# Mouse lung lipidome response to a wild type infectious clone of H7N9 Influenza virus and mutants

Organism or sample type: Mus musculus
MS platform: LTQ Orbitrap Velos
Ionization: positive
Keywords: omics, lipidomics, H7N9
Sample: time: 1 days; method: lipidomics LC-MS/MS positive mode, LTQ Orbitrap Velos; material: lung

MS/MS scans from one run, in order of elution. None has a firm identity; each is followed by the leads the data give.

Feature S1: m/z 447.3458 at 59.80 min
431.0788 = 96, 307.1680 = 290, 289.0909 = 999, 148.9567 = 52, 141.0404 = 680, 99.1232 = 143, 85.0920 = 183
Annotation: Tentative composition C28H47O4+. A better scan would help confirm this. Some main peaks are unassigned, so the spectrum may be mixed.

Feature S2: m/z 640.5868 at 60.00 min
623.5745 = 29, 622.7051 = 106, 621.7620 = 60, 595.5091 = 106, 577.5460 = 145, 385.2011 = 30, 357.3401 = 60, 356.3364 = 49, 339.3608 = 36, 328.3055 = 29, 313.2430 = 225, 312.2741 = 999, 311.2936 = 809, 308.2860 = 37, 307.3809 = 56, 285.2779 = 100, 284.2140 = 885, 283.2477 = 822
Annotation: Tentative composition C39H78NO5+.

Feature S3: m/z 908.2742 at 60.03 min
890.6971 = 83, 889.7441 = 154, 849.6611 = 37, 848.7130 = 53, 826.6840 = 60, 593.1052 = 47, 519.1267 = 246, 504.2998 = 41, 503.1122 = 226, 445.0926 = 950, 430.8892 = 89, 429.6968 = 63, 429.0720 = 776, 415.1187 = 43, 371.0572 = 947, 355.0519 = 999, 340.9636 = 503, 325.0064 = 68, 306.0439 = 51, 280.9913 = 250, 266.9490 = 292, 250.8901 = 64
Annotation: Likely siloxane background ion. A better scan would help confirm this. Confidence 0.93.

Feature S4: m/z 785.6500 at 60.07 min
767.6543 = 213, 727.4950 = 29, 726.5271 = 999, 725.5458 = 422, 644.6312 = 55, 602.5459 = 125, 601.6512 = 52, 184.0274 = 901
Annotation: Tentative composition C45H90N2O6P+. A better scan would help confirm this. Some main peaks are unassigned, so the spectrum may be mixed.

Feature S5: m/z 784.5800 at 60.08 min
725.5037 = 55, 601.5155 = 340 C37H70NaO4+, 600.5661 = 24, 579.5342 = 401, 441.2374 = 50 C21H39NaO6P+, 239.2374 = 25, 184.0732 = 567, 146.9818 = 999 C2H5NaO4P+, 125.0000 = 26, 109.1013 = 30, 95.0857 = 35
Annotation: Tentative composition C42H84NNaO8P+. Class: Glycerophospholipids. Confidence 0.63.

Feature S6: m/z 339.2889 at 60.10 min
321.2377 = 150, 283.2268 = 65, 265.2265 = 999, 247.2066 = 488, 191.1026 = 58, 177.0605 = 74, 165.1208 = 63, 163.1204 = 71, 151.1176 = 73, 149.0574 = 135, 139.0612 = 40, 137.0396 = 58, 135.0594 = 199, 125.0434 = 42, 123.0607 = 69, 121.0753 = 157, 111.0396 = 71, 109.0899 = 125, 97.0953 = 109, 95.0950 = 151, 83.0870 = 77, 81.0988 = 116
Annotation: Composition C21H39O3+; not identified further. A better scan would help confirm this. Some main peaks are unassigned, so the spectrum may be mixed.

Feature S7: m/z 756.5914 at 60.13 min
738.6300 = 161, 698.2633 = 21, 697.5017 = 471, 615.6378 = 174, 573.5372 = 65, 418.3180 = 74, 391.0013 = 58, 390.2999 = 999 C24H40NO3+, 367.3487 = 270
Annotation: Composition C43H83NO7P+; not identified further. Class: Glycerophospholipids. A better scan would help confirm this. Confidence 0.97.

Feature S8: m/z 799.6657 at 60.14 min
781.6581 = 218 C46H90N2O5P+ loss of H2O, 756.5886 = 57, 755.5834 = 29, 740.6536 = 46, 739.5931 = 37, 659.4860 = 23, 658.6459 = 970, 657.6887 = 73, 184.0308 = 999
Annotation: Likely the lipid PE-Cer 44:2;O2 (C46H91N2O6P, [M+H]+). A better scan would help confirm this. Confidence 0.82.

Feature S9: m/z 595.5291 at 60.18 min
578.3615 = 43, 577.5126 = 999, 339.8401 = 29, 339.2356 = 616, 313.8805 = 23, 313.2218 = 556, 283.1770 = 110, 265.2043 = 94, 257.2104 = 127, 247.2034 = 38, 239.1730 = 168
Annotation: Tentative composition C37H71O5+. Some main peaks are unassigned, so the spectrum may be mixed.

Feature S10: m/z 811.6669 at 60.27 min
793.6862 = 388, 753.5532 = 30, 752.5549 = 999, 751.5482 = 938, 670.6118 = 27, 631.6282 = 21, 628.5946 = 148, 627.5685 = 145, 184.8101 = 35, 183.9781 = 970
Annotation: Tentative composition C45H93N2NaO6P+. A better scan would help confirm this. Some main peaks are unassigned, so the spectrum may be mixed.

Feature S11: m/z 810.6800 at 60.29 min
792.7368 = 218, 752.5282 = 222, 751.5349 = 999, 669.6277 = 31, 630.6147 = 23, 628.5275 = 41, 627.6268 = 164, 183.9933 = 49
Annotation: Tentative composition C48H92NO8+. Some main peaks are unassigned, so the spectrum may be mixed.

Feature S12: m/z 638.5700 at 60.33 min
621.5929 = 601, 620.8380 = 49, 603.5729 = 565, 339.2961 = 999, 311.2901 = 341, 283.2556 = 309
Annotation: Tentative composition C39H76NO5+. Some main peaks are unassigned, so the spectrum may be mixed.

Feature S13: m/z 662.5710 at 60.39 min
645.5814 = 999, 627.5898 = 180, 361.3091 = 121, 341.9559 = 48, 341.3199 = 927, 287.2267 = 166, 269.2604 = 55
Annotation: Tentative composition C41H76NO5+. A better scan would help confirm this.

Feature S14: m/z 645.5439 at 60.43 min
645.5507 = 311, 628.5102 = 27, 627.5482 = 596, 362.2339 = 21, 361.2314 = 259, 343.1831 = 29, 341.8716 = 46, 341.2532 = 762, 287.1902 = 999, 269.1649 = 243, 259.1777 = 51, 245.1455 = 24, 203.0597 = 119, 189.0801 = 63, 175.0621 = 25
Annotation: Composition C41H73O5+; not identified further. A better scan would help confirm this. Some main peaks are unassigned, so the spectrum may be mixed.

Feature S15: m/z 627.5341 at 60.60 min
609.7914 = 57, 608.7073 = 20, 395.2799 = 34, 343.1802 = 52, 341.2699 = 999 C20H37O4+, 325.2068 = 21, 287.1516 = 100, 269.1588 = 146, 203.0891 = 26
Annotation: Tentative composition C41H71O4+.

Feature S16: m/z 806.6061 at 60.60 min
446.3389 = 104 C24H49NO4P+, 420.3238 = 80 C22H47NO4P+, 417.3363 = 47 C27H45O3+, 415.3205 = 144 C27H43O3+, 392.2922 = 47 C20H43NO4P+, 389.3049 = 51 C25H41O3+, 387.2891 = 309 C25H39O3+, 386.2773 = 45, 361.2737 = 188 C23H37O3+, 348.3625 = 66 C24H46N+, 322.3471 = 58 C22H44N+, 184.0732 = 999 C5H15NO4P+, 133.1012 = 61 C10H13+, 131.0856 = 60 C10H11+, 121.1012 = 70 C9H13+, 119.0855 = 84 C9H11+, 117.0700 = 43 C9H9+, 107.0857 = 59 C8H11+, 105.0700 = 60 C8H9+, 95.0857 = 85 C7H11+, 93.0700 = 74 C7H9+, 91.0543 = 65 C7H7+
Annotation: Tentative composition C47H85NO7P+. Confidence 0.69.

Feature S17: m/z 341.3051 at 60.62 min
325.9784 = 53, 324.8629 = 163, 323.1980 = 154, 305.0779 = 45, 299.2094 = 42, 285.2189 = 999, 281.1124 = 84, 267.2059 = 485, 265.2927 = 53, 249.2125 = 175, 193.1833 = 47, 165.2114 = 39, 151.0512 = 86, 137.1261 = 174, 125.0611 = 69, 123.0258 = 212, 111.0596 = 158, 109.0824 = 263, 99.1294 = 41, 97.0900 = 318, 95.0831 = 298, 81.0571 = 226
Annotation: Composition C21H41O3+; not identified further. A better scan would help confirm this. Some main peaks are unassigned, so the spectrum may be mixed.

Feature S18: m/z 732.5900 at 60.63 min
714.6366 = 81, 591.5884 = 999, 394.2749 = 100, 393.2657 = 159, 392.2670 = 98, 368.2832 = 29, 366.3133 = 54 C19H45NO3P+, 365.2211 = 87, 364.2380 = 70, 340.2660 = 36, 339.2682 = 23, 183.9875 = 294
Annotation: Tentative composition C41H83NO7P+. A better scan would help confirm this. Confidence 0.73.

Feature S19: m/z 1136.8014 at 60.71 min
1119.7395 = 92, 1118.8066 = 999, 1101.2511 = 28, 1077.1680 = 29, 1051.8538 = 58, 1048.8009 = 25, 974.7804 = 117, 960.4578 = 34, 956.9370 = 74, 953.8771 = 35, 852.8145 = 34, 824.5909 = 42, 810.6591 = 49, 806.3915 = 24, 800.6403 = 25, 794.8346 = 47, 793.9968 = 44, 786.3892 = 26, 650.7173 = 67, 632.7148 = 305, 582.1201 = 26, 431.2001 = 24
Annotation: Tentative composition C60H114NO18+.

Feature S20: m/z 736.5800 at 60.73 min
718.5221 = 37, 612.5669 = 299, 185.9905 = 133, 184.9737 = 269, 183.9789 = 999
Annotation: Tentative composition C40H83NO8P+. A better scan would help confirm this.

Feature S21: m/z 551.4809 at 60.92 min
495.2658 = 30, 267.2106 = 999 C20H27+, 225.1637 = 29, 211.1479 = 120 C16H19+, 197.1322 = 95 C15H17+, 185.1322 = 66 C14H17+, 183.1168 = 42 C14H15+, 173.1323 = 24, 171.1169 = 47 C13H15+, 169.1011 = 31, 159.1169 = 26, 157.1012 = 31, 145.1014 = 26, 123.1169 = 39, 119.0855 = 24, 109.1013 = 32, 95.0856 = 23
Annotation: Tentative composition C38H63O2+. Confidence 0.55.
Possible structures for C38H62O2 [M+H]+ (probability): 18% CCCCCCCCCCCCCCCCCC(=O)OCC=C(C)C=CC=C(C)C=CC1=C(C)C=CCC1(C)C (in silico); 82% none of these

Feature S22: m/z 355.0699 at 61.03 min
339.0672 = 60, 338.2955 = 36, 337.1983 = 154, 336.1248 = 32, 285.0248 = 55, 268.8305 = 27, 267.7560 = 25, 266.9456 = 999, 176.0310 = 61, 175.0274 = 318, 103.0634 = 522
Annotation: Likely siloxane background ion. A better scan would help confirm this. Confidence 0.93.
